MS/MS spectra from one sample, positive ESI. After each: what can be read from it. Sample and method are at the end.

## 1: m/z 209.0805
strong (>30%): 149.0230 [C8H5O3+] 139.1229
medium (5-30%): 100.1117 182.1901 149.0596 [C9H9O2+] 153.1381 191.1416 191.1067 180.1011 181.0855 [C10H13O3+]
weak (<5%): 120.9816 163.1116
Interpretation: Tentative composition C11H13O4+. (p = 0.53). Observed at 244 s.

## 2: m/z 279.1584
strong (>30%): 149.0229 [C8H5O3+]
Interpretation: Ion C16H23O4+, likely [M+H]+ of C16H22O4; structure open. Likely class: Benzene and substituted derivatives. (p = 0.77). Observed at 246 s.
Ranked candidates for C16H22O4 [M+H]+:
Dibutyl phthalate, CCCCOC(=O)c1ccccc1C(=O)OCCCC: 0.27
Diisobutyl phthalate, CC(C)COC(=O)c1ccccc1C(=O)OCC(C)C: 0.07
Octyl hydrogen phthalate, CCCCCCCCOC(=O)c1ccccc1C(=O)O: 0.06
something else: 0.60

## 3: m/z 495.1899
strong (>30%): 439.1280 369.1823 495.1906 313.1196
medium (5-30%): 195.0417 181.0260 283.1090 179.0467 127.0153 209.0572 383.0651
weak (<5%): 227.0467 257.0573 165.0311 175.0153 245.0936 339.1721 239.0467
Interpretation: Losses from the precursor: C4H8 to 439.1280. Candidate ion formulas, none certain: C21H37O9P2+ (score 0.61, explains 100%). If right, neutral C21H36O9P2, [M+H]+. Under C21H37O9P2+: peaks explained: 439.1280 C17H29O9P2+, 383.0651 C13H21O9P2+, 369.1823 C19H30O5P+, 313.1196 C15H22O5P+, 283.1090 C14H20O4P+, 227.0467 C10H12O4P+, 209.0572 C7H14O5P+, 195.0417 C6H12O5P+, 181.0260 C5H10O5P+, 179.0467 C6H12O4P+, 127.0153 C2H8O4P+. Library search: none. Observed at 257 s.

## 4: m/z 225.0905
strong (>30%): 197.0960 [C14H13O+] 225.0909 [precursor]
medium (5-30%): 165.0698 [C13H9+] 105.0332 [C7H5O+]
Interpretation: [M+H-H2O]+ of C15H14O3; best candidate, uncertain: methyl 2-hydroxy-2,2-diphenylacetate, COC(=O)C(O)(c1ccccc1)c1ccccc1. (p = 0.69). Observed at 260 s.
Ranked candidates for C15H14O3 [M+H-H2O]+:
methyl 2-hydroxy-2,2-diphenylacetate, COC(=O)C(O)(c1ccccc1)c1ccccc1: 0.69
something else: 0.31

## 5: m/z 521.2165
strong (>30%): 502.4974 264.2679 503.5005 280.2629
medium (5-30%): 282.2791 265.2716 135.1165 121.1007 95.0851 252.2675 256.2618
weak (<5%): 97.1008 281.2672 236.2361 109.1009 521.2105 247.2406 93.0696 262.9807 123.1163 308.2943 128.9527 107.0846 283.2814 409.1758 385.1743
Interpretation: Fragments with one fitting formula: 135.1165 C10H15+, 121.1007 C9H13+, 95.0851 C7H11+. Formula: undetermined. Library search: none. Observed at 267 s.

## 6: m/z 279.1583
strong (>30%): 149.0231 [C8H5O3+]
weak (<5%): 95.0853 196.9531 137.1332
Interpretation: Tentatively Dibutyl phthalate, CCCCOC(=O)c1ccccc1C(=O)OCCCC or a related isomer (C16H22O4, [M+H]+). (p = 0.52). Observed at 270 s.
Ranked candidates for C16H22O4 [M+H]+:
Dibutyl phthalate, CCCCOC(=O)c1ccccc1C(=O)OCCCC: 0.52
Diisobutyl phthalate, CC(C)COC(=O)c1ccccc1C(=O)OCC(C)C: 0.07
MEHP, CCCCC(CC)COC(=O)c1ccccc1C(=O)O: 0.05
something else: 0.36

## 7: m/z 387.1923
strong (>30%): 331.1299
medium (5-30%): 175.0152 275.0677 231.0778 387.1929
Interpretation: Losses from the precursor: C4H8 to 331.1299. Candidate ion formulas, none certain: C19H32O6P+ (score 0.36, explains 100%). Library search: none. Observed at 273 s.

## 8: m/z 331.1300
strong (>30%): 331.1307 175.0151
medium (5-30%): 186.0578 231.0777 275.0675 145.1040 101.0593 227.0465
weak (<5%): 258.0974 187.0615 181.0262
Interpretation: Tentative composition C18H15N6O+. May be an in-source fragment. Observed at 279 s.

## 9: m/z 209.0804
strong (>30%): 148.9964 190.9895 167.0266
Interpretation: The ion is C11H13O4+. A better scan would help confirm this. Some main peaks are unassigned, so the spectrum may be mixed. Observed at 287 s.

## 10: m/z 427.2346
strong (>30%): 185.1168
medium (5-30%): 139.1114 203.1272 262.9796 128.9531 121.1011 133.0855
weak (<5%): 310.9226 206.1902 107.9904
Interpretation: Fragments with one fitting formula: 139.1114 C9H15O+, 121.1011 C9H13+. Formula: undetermined. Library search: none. Observed at 287 s.

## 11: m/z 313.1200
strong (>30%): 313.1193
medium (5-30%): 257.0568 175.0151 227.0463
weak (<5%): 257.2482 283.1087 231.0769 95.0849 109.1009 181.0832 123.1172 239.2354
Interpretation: Losses from the precursor: C4H8 to 257.0568. Candidate ion formulas, none certain: C15H22O5P+ (score 0.14, explains 85%). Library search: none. Observed at 291 s.

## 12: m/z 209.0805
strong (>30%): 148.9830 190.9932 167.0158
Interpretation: Reads as calcium adduct ion (CaC5H17N2O4+). A better scan would help confirm this. (p = 0.72). Observed at 299 s.

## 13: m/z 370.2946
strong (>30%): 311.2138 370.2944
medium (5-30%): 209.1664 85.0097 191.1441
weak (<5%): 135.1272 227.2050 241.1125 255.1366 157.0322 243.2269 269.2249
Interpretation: Tentative composition C21H40NO4+. A better scan would help confirm this. Some main peaks are unassigned, so the spectrum may be mixed. Observed at 301 s.

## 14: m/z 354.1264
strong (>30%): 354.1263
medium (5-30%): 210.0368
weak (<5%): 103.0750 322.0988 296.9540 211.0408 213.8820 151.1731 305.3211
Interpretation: Candidate ion formulas, none certain: C19H20N3O2S+ (score 0.60, explains 67%). If right, neutral C19H19N3O2S, [M+H]+. Under C19H20N3O2S+: assigned ions: 322.0988 C18H16N3OS+, 210.0368 C13H8NS+, 103.0750 C5H11O2+. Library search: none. Observed at 302 s.

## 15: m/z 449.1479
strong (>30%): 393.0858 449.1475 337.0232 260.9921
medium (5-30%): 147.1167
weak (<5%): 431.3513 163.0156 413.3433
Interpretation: Losses from the precursor: C4H8 to 393.0858. Fragments with one fitting formula: 147.1167 C11H15+. Candidate ion formulas, none certain: C19H31O8P2+ (score 0.30, explains 87%). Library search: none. Observed at 307 s.

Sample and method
MS platform: LTQ Velos ETD
Sample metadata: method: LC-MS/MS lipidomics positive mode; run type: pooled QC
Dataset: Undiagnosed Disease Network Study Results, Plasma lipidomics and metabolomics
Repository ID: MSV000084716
